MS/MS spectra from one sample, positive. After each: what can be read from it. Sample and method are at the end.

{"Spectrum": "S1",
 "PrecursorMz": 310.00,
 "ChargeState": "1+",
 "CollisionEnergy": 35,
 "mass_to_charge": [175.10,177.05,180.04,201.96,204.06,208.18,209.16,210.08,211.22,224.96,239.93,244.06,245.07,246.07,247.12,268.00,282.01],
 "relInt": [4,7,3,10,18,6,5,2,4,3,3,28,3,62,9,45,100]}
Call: Reads as inorganic or metal-containing ion. A better scan would help confirm this. Estimated probability 0.78. It comes off at 5.2 min.

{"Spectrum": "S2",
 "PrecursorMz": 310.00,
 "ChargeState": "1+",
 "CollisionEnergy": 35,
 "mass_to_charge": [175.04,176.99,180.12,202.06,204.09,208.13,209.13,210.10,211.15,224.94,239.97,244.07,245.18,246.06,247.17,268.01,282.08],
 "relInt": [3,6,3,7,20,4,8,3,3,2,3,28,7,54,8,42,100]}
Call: Reads as inorganic or metal-containing ion. A better scan would help confirm this. Estimated probability 0.78. It comes off at 5.2 min.

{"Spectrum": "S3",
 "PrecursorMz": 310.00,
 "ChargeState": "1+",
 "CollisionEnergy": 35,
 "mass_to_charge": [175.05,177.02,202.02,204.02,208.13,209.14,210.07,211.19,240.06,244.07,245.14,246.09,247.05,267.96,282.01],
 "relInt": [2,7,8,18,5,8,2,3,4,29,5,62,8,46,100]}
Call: Reads as inorganic or metal-containing ion. A better scan would help confirm this. Estimated probability 0.78. It comes off at 5.2 min.

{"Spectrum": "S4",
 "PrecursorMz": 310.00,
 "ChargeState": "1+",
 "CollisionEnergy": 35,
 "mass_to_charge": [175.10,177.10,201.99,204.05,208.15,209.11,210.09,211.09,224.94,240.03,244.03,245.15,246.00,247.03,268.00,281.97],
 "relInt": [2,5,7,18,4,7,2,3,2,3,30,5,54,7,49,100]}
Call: Reads as inorganic or metal-containing ion. A better scan would help confirm this. Estimated probability 0.78. It comes off at 5.2 min.

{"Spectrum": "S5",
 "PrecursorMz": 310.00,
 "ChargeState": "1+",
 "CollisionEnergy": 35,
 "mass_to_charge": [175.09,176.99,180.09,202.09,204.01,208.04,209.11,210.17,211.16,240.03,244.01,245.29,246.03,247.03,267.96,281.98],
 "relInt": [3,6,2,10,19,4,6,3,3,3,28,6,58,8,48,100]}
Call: Reads as inorganic or metal-containing ion. A better scan would help confirm this. Estimated probability 0.78. It comes off at 5.3 min.

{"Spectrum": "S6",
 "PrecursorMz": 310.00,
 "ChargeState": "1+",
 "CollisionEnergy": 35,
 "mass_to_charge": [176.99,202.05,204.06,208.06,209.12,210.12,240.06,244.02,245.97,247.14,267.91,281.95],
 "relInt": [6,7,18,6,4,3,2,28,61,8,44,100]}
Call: Reads as inorganic or metal-containing ion. A better scan would help confirm this. Estimated probability 0.78. It comes off at 5.3 min.

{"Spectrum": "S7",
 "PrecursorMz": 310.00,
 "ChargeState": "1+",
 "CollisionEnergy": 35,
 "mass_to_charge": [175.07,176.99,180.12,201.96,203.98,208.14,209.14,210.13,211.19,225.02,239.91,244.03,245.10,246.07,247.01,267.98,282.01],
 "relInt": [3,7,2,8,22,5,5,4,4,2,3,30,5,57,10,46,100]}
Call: Reads as inorganic or metal-containing ion. A better scan would help confirm this. Estimated probability 0.78. It comes off at 5.3 min.

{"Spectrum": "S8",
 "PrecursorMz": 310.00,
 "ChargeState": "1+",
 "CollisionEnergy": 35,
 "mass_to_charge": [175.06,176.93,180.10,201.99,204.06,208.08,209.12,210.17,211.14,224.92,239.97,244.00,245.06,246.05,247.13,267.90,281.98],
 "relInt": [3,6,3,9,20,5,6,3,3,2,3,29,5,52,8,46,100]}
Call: Reads as inorganic or metal-containing ion. A better scan would help confirm this. Estimated probability 0.78. It comes off at 5.4 min.

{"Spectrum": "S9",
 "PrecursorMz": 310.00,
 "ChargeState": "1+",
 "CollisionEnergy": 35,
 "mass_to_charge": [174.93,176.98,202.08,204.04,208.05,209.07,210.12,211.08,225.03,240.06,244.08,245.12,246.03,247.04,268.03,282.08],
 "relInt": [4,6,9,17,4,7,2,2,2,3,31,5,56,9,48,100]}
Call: Reads as inorganic or metal-containing ion. A better scan would help confirm this. Estimated probability 0.78. It comes off at 5.4 min.

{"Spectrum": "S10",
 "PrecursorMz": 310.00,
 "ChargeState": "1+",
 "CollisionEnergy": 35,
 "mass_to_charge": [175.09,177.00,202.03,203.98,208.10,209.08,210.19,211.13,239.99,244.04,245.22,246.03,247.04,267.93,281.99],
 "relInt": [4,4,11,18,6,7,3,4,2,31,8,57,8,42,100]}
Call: Reads as inorganic or metal-containing ion. A better scan would help confirm this. Estimated probability 0.78. It comes off at 5.4 min.

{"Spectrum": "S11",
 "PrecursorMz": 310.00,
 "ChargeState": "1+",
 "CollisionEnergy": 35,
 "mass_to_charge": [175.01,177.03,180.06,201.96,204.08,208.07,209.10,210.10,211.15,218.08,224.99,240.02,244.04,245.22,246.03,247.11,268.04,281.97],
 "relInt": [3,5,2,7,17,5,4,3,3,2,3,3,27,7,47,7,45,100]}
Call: Reads as inorganic or metal-containing ion. A better scan would help confirm this. Estimated probability 0.78. It comes off at 5.5 min.

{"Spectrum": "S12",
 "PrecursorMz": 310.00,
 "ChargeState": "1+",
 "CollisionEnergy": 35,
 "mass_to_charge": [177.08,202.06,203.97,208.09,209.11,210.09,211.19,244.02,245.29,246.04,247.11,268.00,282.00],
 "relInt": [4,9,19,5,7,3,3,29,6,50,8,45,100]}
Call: Reads as inorganic or metal-containing ion. A better scan would help confirm this. Estimated probability 0.78. It comes off at 5.5 min.

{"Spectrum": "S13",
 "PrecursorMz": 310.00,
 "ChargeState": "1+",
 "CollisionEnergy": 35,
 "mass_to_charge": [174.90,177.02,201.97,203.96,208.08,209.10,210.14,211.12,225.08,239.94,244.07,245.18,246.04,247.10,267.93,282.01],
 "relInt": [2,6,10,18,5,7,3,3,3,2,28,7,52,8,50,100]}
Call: Reads as inorganic or metal-containing ion. A better scan would help confirm this. Estimated probability 0.78. It comes off at 5.5 min.

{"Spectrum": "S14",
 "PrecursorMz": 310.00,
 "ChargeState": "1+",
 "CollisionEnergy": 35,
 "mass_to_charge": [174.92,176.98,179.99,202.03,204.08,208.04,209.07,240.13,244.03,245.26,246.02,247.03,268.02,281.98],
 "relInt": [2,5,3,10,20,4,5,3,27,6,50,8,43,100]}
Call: Reads as inorganic or metal-containing ion. A better scan would help confirm this. Estimated probability 0.78. It comes off at 5.5 min.

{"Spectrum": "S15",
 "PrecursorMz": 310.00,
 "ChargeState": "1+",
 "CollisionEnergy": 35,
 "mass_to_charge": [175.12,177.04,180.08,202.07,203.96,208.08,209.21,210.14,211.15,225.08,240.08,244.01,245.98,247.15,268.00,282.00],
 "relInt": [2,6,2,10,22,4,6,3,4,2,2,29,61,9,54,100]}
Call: Reads as inorganic or metal-containing ion. A better scan would help confirm this. Estimated probability 0.78. It comes off at 5.6 min.

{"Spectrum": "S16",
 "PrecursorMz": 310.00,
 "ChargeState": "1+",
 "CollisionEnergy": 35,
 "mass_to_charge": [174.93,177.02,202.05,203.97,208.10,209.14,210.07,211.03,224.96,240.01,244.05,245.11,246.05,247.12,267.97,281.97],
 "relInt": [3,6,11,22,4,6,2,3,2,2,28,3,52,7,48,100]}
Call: Reads as inorganic or metal-containing ion. A better scan would help confirm this. Estimated probability 0.78. It comes off at 5.6 min.

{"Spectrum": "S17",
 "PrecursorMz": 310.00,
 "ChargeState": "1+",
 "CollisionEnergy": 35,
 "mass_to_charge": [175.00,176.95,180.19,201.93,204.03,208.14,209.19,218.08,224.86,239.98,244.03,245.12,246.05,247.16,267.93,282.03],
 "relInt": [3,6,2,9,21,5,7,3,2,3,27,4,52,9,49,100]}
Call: Reads as inorganic or metal-containing ion. A better scan would help confirm this. Estimated probability 0.78. It comes off at 5.6 min.

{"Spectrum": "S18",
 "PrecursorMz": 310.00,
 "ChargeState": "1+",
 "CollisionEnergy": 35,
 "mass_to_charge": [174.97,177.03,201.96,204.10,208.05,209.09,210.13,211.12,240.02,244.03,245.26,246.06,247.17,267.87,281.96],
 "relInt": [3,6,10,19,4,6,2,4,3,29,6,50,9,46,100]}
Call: Reads as inorganic or metal-containing ion. A better scan would help confirm this. Estimated probability 0.78. It comes off at 5.7 min.

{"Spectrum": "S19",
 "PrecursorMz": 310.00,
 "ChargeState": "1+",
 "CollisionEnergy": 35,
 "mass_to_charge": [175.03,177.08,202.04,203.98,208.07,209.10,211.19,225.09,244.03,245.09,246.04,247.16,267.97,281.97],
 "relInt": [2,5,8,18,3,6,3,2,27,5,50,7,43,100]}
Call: Reads as inorganic or metal-containing ion. A better scan would help confirm this. Estimated probability 0.78. It comes off at 5.7 min.

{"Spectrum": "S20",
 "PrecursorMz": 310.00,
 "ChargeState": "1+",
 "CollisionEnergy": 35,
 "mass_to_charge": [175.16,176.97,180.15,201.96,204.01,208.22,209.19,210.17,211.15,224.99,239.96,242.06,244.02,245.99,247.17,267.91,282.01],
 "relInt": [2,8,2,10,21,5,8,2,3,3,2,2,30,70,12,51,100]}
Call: Reads as inorganic or metal-containing ion. A better scan would help confirm this. Estimated probability 0.78. It comes off at 5.8 min.

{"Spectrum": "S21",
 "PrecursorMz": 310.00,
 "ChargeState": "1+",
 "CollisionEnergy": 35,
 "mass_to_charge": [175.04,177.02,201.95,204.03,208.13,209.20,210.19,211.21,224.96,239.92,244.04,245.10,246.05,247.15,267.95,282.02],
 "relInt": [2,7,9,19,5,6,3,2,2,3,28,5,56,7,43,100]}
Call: Reads as inorganic or metal-containing ion. A better scan would help confirm this. Estimated probability 0.78. It comes off at 5.8 min.

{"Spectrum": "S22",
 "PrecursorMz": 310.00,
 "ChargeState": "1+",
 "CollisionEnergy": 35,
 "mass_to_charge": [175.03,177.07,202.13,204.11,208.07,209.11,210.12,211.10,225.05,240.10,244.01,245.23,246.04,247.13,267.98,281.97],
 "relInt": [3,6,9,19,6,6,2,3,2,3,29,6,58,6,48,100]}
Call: Reads as inorganic or metal-containing ion. A better scan would help confirm this. Estimated probability 0.78. It comes off at 5.8 min.

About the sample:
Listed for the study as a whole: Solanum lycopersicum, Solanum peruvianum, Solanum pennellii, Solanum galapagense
MS platform: LTQ-FT (Thermo Fisher Scientific)
Run details: tissue: fruit; cultivar: LA1589; organism: Solanum pimpinellifolium
Project: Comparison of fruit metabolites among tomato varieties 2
